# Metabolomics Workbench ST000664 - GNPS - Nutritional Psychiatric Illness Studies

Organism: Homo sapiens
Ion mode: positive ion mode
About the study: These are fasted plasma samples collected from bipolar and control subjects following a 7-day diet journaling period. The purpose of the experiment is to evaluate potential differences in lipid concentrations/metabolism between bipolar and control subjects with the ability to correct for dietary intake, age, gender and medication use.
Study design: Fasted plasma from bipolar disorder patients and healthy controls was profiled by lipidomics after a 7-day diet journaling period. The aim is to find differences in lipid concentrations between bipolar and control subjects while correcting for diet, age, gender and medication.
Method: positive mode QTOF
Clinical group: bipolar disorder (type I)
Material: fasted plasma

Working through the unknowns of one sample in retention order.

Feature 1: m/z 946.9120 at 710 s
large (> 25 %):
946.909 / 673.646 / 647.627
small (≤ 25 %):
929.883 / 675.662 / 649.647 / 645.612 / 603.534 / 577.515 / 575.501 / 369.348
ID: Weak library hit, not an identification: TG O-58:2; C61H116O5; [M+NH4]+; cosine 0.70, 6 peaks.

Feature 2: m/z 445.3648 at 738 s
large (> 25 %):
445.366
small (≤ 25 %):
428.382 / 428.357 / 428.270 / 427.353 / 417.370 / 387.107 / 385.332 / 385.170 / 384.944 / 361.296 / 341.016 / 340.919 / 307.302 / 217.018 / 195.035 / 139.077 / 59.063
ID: Ion formula probably C29H49O3+. This spectrum alone may not be enough to confirm it.

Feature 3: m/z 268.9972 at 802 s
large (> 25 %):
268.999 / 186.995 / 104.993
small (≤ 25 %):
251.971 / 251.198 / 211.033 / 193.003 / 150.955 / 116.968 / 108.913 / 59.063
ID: Likely salt cluster ion: C6H9O6Na4+.

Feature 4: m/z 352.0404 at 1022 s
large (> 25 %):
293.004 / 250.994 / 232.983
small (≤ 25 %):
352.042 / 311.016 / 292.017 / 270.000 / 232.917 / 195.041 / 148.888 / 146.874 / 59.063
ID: Ranked ion formulas (unconfirmed): C14H14N3O4S2+, score 0.40.

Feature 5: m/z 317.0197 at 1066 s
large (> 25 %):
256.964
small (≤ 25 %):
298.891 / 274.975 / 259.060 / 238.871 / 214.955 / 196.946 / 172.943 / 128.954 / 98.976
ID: Reads as inorganic or metal-containing ion.
